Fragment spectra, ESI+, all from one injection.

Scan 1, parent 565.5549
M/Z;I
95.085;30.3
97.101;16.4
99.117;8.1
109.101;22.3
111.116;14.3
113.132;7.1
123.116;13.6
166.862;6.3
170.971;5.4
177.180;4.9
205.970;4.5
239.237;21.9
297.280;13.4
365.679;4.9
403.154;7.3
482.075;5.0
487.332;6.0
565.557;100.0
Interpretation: Formula candidates: C37H73O3+ (score 0.81, explains 59%). Top candidate: [M+H]+ of C37H72O3. If C37H73O3+: fragment formulas: 239.237 C16H31O+, 123.116 C9H15+, 113.132 C8H17+, 111.116 C8H15+, 109.101 C8H13+, 99.117 C7H15+, 97.101 C7H13+, 95.085 C7H11+. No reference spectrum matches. Elutes at 4386 s.

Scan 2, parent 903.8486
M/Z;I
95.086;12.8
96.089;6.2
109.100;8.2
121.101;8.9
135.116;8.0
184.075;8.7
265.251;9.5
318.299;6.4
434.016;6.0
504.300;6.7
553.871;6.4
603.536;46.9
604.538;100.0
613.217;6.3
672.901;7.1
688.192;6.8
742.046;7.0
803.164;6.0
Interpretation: Tentative composition C57H111N2O5+. Another ion of the same compound would help confirm this. Elutes at 4344 s.

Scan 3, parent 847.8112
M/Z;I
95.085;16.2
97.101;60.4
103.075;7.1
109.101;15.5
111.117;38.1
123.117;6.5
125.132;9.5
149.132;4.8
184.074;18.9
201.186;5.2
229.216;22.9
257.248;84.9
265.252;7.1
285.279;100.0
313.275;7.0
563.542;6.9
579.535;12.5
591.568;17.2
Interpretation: Tentative composition C55H107O5+. Elutes at 4378 s.
Fragment ions: 95.085 C7H11+ | 97.101 C7H13+ | 103.075 C5H11O2+ | 109.101 C8H13+ | 111.117 C8H15+ | 123.117 C9H15+ | 125.132 C9H17+ | 149.132 C11H17+ | 184.074 C9H12O4+• | 201.186 C12H25O2+ | 229.216 C14H29O2+ | 257.248 C16H33O2+ | 265.252 C18H33O+ | 285.279 C18H37O2+ | 313.275 C19H37O3+ | 563.542 C37H71O3+ | 579.535 C37H71O4+

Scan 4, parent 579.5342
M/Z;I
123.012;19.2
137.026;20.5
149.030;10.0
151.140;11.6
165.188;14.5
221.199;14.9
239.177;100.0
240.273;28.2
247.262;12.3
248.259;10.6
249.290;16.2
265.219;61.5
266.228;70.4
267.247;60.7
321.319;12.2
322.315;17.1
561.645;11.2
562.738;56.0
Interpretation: Composition C37H71O4+; not identified further. A better scan would help confirm this. Elutes at 4380 s.

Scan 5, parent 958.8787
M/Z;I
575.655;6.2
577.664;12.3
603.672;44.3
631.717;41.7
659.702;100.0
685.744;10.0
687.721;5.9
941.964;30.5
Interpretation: Tentative composition C61H116NO6+. Elutes at 4347 s.

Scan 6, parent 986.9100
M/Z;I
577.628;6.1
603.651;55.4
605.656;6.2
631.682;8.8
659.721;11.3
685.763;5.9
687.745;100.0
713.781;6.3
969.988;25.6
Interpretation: Tentative composition C63H120NO6+. Elutes at 4382 s.

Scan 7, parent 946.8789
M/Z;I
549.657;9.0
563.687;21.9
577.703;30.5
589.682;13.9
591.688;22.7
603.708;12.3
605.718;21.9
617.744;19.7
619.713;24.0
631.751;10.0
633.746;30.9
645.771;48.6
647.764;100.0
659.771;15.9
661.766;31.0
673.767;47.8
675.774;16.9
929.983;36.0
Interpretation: Tentative composition C60H116NO6+. Elutes at 4374 s.

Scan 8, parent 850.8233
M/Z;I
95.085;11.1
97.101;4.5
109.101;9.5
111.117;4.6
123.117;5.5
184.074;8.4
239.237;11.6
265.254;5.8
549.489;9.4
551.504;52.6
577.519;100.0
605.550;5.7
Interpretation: Tentative composition C54H108NO5+. A better scan would help confirm this. Some main peaks are unassigned, so the spectrum may be mixed. Elutes at 4359 s.

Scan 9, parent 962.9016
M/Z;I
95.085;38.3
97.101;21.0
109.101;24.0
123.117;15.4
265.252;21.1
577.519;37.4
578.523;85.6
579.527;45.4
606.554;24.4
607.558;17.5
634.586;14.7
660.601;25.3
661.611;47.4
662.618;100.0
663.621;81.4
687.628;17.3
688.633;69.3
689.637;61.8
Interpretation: Tentative composition C61H118NO6+. What was isolated is the M+2 isotope of that ion. Elutes at 4382 s.

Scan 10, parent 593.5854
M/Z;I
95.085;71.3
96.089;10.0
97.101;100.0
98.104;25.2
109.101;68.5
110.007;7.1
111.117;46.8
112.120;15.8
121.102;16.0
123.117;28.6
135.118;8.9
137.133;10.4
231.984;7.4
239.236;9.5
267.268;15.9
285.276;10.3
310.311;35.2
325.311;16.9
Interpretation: Formula candidates: C39H77O3+ (score 0.63, explains 66%). Top candidate: [M+H]+ of C39H76O3. If C39H77O3+: main product ions: 325.311 C21H41O2+, 267.268 C18H35O+, 239.236 C16H31O+, 137.133 C10H17+, 135.118 C10H15+, 123.117 C9H15+, 121.102 C9H13+, 111.117 C8H15+, 109.101 C8H13+, 97.101 C7H13+, 95.085 C7H11+. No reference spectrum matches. Elutes at 4371 s.

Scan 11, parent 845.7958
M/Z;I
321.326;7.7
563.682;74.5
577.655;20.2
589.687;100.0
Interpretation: Tentative composition C55H105O5+. A better scan would help confirm this. Elutes at 4340 s.

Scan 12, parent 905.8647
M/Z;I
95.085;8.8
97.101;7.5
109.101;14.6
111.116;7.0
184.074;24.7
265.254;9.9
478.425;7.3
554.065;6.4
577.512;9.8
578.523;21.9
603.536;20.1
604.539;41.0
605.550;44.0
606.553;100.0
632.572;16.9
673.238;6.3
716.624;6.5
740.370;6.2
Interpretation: Tentative composition C57H113N2O5+. A better scan would help confirm this. Elutes at 4378 s.

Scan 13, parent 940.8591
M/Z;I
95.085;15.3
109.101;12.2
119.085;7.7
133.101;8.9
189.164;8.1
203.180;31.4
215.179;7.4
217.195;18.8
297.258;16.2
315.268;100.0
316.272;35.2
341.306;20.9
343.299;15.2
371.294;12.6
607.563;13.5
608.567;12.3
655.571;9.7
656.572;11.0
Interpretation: By mass alone: 133.101 C10H13+, 119.085 C9H11+, 109.101 C8H13+, 95.085 C7H11+. No confident formula. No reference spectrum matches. Elutes at 4337 s.

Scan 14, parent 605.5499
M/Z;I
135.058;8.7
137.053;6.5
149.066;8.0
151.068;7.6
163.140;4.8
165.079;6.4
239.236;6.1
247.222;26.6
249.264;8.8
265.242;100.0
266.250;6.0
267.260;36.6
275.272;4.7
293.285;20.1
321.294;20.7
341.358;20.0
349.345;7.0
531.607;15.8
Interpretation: Tentative composition C39H73O4+. Elutes at 4352 s.

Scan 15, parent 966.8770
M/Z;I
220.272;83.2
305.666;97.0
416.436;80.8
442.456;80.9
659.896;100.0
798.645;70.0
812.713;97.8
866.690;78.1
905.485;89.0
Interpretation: Tentative composition C63H114NO5+. What was isolated is the M+2 isotope of that ion. Elutes at 4363 s.

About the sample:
Organism: Homo sapiens
Instrument: LTQ Orbitrap Velos
Preparation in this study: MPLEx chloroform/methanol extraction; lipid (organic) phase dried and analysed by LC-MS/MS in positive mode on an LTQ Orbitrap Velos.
Method: lipidomics, positive mode
Time: 7 hours
Material: Calu-3 2B4 cells
Treatment: MERS-CoV delta4b mutant infection
Dataset: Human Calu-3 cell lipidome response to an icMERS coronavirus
